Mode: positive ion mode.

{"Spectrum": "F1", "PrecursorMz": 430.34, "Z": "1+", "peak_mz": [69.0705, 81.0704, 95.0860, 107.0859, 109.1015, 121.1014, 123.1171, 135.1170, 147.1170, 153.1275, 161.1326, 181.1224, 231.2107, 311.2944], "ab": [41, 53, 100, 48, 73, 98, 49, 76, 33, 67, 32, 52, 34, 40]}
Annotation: Best ion formula, uncertain: C28H45O3+. The selected precursor is its M+1 isotope peak. Retention 7.0 min.

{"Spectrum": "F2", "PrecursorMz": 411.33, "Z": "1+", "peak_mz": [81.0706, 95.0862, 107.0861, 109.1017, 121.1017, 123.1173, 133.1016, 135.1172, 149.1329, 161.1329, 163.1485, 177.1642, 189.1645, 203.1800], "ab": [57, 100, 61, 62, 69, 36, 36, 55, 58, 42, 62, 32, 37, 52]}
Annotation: Low-mass fragments fit 163.1485 C12H19+, 109.1017 C8H13+, 107.0861 C8H11+, 95.0862 C7H11+, 81.0706 C6H9+. No confident formula. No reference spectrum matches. Retention 7.0 min.

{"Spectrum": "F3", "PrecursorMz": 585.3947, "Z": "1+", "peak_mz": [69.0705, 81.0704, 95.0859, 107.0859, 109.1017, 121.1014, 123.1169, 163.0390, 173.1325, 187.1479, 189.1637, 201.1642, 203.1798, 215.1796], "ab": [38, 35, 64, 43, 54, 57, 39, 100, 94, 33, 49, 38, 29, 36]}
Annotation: Low-mass fragments fit 173.1325 C13H17+, 109.1017 C8H13+, 107.0859 C8H11+, 95.0859 C7H11+, 81.0704 C6H9+, 69.0705 C5H9+. No confident formula. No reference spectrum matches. Retention 6.9 min.

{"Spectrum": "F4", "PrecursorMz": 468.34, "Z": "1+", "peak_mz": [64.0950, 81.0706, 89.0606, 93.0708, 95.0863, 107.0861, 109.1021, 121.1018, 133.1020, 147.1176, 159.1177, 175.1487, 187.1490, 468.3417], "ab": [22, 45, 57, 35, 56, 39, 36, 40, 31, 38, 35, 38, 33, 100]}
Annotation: Low-mass fragments fit 107.0861 C8H11+, 95.0863 C7H11+. No confident formula. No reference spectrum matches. Retention 7.0 min.

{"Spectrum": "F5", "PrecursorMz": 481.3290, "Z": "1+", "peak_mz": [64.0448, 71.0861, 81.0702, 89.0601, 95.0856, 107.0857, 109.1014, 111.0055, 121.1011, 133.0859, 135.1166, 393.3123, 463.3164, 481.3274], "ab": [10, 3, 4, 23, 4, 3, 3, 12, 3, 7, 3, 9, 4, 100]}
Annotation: Low-mass fragments fit 109.1014 C8H13+, 107.0857 C8H11+, 95.0856 C7H11+, 89.0601 C4H9O2+, 81.0702 C6H9+, 71.0861 C5H11+. Commonly read as 89.0601 (polyethylene glycol unit), though other structures fit. No confident formula. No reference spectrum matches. Retention 7.1 min.

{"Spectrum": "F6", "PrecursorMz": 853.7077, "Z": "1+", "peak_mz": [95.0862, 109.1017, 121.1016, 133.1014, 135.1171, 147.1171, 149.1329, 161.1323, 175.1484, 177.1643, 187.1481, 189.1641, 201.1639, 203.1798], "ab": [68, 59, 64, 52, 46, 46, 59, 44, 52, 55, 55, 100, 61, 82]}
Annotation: Low-mass fragments fit 109.1017 C8H13+, 95.0862 C7H11+. No confident formula. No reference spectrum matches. Retention 6.9 min.

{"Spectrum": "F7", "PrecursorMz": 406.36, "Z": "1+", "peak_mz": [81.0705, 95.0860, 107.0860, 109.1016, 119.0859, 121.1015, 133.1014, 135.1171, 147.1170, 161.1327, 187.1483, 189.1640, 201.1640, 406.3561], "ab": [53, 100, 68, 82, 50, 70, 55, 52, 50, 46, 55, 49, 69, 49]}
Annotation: Low-mass fragments fit 119.0859 C9H11+, 109.1016 C8H13+, 107.0860 C8H11+, 95.0860 C7H11+, 81.0705 C6H9+. No confident formula. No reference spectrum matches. Retention 7.1 min.

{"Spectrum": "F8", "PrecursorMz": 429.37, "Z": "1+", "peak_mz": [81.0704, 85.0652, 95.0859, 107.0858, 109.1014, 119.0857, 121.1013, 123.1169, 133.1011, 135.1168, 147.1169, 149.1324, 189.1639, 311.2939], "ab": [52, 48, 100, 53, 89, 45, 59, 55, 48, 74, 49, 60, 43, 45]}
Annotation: Low-mass fragments fit 119.0857 C9H11+, 109.1014 C8H13+, 107.0858 C8H11+, 95.0859 C7H11+, 85.0652 C5H9O+, 81.0704 C6H9+. No confident formula. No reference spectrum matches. Retention 6.9 min.

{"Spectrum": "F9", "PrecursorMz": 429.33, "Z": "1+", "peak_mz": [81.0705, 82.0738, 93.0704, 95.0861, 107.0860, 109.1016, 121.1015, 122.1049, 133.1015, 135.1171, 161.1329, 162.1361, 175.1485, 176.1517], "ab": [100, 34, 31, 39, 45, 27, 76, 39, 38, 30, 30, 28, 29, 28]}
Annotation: Low-mass fragments fit 109.1016 C8H13+, 107.0860 C8H11+, 95.0861 C7H11+, 93.0704 C7H9+, 81.0705 C6H9+. No confident formula. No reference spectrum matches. Retention 7.1 min.

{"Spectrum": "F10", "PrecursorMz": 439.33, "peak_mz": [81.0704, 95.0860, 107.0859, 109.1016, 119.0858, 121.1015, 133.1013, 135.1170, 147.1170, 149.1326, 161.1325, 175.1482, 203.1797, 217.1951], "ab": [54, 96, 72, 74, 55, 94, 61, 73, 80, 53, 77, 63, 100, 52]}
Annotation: Low-mass fragments fit 119.0858 C9H11+, 109.1016 C8H13+, 107.0859 C8H11+, 95.0860 C7H11+, 81.0704 C6H9+. No confident formula. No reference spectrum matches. Retention 6.8 min.

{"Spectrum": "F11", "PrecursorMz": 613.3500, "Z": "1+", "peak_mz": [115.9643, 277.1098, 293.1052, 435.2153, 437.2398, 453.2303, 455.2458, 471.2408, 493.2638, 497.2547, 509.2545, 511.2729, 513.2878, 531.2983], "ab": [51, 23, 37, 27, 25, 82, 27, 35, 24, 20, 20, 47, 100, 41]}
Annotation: No confident formula. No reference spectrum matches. Retention 6.8 min.

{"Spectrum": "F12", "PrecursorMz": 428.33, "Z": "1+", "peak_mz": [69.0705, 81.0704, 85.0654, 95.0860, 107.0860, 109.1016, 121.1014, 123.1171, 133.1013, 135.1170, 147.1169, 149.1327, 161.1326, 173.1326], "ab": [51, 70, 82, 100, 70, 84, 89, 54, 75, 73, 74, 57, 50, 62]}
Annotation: Low-mass fragments fit 173.1326 C13H17+, 109.1016 C8H13+, 107.0860 C8H11+, 95.0860 C7H11+, 85.0654 C5H9O+, 81.0704 C6H9+, 69.0705 C5H9+. No confident formula. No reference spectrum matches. Retention 6.9 min.

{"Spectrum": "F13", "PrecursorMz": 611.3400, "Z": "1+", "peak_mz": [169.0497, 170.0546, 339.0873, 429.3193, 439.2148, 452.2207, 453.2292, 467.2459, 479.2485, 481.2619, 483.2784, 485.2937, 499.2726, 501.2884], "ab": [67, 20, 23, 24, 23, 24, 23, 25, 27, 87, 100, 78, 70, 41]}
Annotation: No confident formula. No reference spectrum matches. Retention 6.8 min.

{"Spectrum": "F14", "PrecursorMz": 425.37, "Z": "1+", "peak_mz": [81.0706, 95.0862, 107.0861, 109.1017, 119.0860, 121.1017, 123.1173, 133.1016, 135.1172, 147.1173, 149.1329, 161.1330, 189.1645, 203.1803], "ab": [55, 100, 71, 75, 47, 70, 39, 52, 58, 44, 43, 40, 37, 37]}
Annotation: Low-mass fragments fit 119.0860 C9H11+, 109.1017 C8H13+, 107.0861 C8H11+, 95.0862 C7H11+, 81.0706 C6H9+. No confident formula. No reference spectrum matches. Retention 7.1 min.

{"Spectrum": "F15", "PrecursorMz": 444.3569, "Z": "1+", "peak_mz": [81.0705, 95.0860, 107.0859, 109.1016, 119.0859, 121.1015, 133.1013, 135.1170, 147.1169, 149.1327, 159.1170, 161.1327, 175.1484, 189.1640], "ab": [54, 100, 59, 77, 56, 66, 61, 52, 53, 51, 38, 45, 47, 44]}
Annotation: Low-mass fragments fit 119.0859 C9H11+, 109.1016 C8H13+, 107.0859 C8H11+, 95.0860 C7H11+, 81.0705 C6H9+. No confident formula. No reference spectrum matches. Retention 7.1 min.

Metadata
Species: Euphorbiaceae
MS platform: Q-Exactive Plus
Preparation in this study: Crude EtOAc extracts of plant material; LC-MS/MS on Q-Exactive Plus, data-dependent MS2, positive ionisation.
Extract: ethyl acetate
Method: Q-Exactive Plus, ddMS2, positive mode
Material: plant crude extract
Setting: New Caledonia
Dataset: New Caledonian Euphorbiaceae part2
MassIVE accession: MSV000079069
